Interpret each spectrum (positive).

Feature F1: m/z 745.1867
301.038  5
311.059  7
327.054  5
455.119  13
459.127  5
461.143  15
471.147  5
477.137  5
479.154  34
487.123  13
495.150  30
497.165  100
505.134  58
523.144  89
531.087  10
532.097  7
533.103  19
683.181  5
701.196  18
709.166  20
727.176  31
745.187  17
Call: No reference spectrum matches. Formula: undetermined. Precursor loses H2O to 727.176, 2 H2O to 709.166. Observed at 234 s.

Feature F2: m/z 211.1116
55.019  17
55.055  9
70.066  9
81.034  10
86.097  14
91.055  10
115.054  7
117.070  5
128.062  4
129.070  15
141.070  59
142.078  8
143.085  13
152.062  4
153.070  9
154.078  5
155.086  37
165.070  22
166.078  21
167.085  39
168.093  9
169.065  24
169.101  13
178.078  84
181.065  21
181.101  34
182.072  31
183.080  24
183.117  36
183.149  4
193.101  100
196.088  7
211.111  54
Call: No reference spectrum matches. Formula: undetermined. Precursor loses H2O to 193.101, CO to 183.117, CH2O to 181.101, C3H6 to 169.065. By mass alone: 155.086 C12H11+, 143.085 C11H11+, 141.070 C11H9+, 129.070 C10H9+, 117.070 C9H9+, 115.054 C9H7+, 91.055 C7H7+, 86.097 C5H12N+, 81.034 C5H5O+. Observed at 234 s.

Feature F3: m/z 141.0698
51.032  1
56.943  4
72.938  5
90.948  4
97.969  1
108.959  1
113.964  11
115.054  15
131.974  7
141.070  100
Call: Best ion formula, uncertain: C11H9+. Observed at 234 s.

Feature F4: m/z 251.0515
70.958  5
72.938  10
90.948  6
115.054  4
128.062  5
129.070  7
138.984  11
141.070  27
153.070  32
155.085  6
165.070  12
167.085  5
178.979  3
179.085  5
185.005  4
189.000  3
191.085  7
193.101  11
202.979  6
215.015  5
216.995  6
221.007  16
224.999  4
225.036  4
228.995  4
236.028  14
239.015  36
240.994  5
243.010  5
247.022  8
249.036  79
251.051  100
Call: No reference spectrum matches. Formula: undetermined. Observed at 236 s.

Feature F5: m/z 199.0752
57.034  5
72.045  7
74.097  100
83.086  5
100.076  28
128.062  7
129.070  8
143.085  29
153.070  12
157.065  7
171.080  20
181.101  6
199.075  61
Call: Best ion formula, uncertain: C13H11O2+. Observed at 236 s.

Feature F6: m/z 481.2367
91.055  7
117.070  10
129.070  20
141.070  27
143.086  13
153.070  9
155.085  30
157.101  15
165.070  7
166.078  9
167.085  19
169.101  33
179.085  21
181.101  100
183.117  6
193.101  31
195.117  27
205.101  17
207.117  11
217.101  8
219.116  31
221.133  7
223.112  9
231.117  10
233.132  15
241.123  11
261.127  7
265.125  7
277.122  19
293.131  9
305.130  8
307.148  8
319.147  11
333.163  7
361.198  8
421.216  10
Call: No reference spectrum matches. Candidate ion formulas, none certain: C32H33O4+ 0.70; C24H37N2O6S+ 0.27. If C32H33O4+: assigned ions: 421.216 C30H29O2+, 333.163 C26H21+, 307.148 C24H19+, 277.122 C19H17O2+, 261.127 C19H17O+, 241.123 C16H17O2+, 233.132 C18H17+, 231.117 C18H15+, 223.112 C16H15O+, 221.133 C17H17+, 219.116 C17H15+, 217.101 C17H13+, 207.117 C16H15+, 205.101 C16H13+, 195.117 C15H15+, 193.101 C15H13+, 183.117 C14H15+, 181.101 C14H13+, 179.085 C14H11+, 169.101 C13H13+, 167.085 C13H11+, 165.070 C13H9+, 157.101 C12H13+, 155.085 C12H11+, 153.070 C12H9+, 143.086 C11H11+, 141.070 C11H9+, 129.070 C10H9+, 117.070 C9H9+, 91.055 C7H7+. Precursor loses C2H4O2 to 421.216. Observed at 236 s.

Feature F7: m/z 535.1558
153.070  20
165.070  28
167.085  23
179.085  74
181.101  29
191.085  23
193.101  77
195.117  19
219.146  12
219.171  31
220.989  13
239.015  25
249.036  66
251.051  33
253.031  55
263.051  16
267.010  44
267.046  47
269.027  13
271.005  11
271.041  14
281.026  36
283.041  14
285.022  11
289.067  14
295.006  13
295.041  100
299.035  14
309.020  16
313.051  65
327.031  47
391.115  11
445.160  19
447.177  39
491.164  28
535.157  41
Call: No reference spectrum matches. Candidate ion formulas, none certain: C24H27N2O12+ 0.27. Observed at 237 s.

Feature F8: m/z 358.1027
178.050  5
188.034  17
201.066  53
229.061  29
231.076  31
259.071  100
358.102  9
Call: Best ion formula, uncertain: C17H16N3O6+. Observed at 238 s.
Fragment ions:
m/z 178.050 C9H8NO3+
m/z 188.034 C10H6NO3+
m/z 201.066 C11H9N2O2+
m/z 229.061 C12H9N2O3+
m/z 231.076 C12H11N2O3+
m/z 259.071 C13H11N2O4+ (C4H5NO2 lost)
m/z 358.102 C17H16N3O6+ precursor

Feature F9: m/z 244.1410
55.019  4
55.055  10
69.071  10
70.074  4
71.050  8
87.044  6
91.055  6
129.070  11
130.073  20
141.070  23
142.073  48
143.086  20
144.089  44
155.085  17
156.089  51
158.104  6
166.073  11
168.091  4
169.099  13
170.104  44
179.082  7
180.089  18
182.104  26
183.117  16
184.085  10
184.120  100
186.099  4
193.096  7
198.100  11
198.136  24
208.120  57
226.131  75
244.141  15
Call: The ion is C16H19O2+. What was isolated is the M+1 isotope of that ion. Observed at 238 s.

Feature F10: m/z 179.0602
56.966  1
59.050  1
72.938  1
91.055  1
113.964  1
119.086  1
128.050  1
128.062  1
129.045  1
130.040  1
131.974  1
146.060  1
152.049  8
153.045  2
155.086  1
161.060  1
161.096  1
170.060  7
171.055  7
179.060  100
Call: The ion is C12H7N2+. May be an in-source fragment. Observed at 239 s.

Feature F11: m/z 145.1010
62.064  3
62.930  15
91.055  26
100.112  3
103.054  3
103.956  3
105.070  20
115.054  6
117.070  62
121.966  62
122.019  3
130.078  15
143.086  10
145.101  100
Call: The ion is C11H13+. Observed at 239 s.
Fragment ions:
m/z 91.055 C7H7+ (C4H6 lost)
m/z 103.054 C8H7+ (C3H6 lost)
m/z 105.070 C8H9+ (C3H4 lost)
m/z 115.054 C9H7+ (C2H6 lost)
m/z 117.070 C9H9+ (C2H4 lost)
m/z 130.078 C10H10+•
m/z 145.101 C11H13+ precursor

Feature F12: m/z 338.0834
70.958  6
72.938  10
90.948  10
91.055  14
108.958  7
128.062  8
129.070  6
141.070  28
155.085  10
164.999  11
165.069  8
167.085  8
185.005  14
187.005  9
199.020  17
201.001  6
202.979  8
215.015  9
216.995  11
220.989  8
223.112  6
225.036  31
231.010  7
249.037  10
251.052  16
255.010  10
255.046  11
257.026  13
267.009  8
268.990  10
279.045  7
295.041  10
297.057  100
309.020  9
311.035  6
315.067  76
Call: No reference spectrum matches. Formula: undetermined. By mass alone: 155.085 C12H11+, 141.070 C11H9+, 129.070 C10H9+, 91.055 C7H7+. Observed at 240 s.

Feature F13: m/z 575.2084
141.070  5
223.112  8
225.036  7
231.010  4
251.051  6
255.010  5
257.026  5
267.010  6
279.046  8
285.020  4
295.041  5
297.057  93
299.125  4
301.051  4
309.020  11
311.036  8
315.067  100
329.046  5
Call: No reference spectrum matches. Candidate ion formulas, none certain: C24H35N2O14+ 0.32. Observed at 240 s.

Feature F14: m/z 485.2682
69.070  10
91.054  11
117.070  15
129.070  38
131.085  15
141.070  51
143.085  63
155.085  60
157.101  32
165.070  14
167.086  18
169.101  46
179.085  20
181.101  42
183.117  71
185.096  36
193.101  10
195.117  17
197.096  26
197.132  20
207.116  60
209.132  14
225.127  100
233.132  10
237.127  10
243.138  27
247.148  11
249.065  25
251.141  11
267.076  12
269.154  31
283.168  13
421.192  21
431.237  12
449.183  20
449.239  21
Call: Best ion formula, uncertain: C32H37O4+. Observed at 240 s.
Fragment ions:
m/z 69.070 C5H9+
m/z 91.054 C7H7+
m/z 117.070 C9H9+
m/z 129.070 C10H9+
m/z 131.085 C10H11+
m/z 141.070 C11H9+
m/z 143.085 C11H11+
m/z 155.085 C12H11+
m/z 157.101 C12H13+
m/z 165.070 C13H9+
m/z 167.086 C13H11+
m/z 169.101 C13H13+
m/z 179.085 C14H11+
m/z 181.101 C14H13+
m/z 183.117 C14H15+
m/z 185.096 C13H13O+
m/z 193.101 C15H13+
m/z 195.117 C15H15+
m/z 197.096 C14H13O+
m/z 197.132 C15H17+
m/z 207.116 C16H15+
m/z 209.132 C16H17+
m/z 225.127 C16H17O+
m/z 237.127 C17H17O+
m/z 243.138 C16H19O2+
m/z 247.148 C19H19+
m/z 269.154 C18H21O2+
m/z 431.237 C32H31O+ (3 H2O lost)

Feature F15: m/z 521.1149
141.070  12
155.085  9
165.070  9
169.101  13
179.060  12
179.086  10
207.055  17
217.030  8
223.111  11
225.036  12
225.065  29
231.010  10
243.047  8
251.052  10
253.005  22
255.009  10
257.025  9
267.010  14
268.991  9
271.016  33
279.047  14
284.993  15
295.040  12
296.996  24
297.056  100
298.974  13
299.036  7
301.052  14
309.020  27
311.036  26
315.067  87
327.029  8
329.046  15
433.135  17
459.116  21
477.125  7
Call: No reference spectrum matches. Formula: undetermined. By mass alone: 169.101 C13H13+, 155.085 C12H11+, 141.070 C11H9+. Observed at 241 s.

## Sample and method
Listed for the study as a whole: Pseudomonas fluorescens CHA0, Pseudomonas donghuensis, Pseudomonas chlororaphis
MS platform: Q Exactive HF
Preparation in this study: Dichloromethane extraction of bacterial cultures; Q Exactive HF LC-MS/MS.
Extract: dichloromethane
Study: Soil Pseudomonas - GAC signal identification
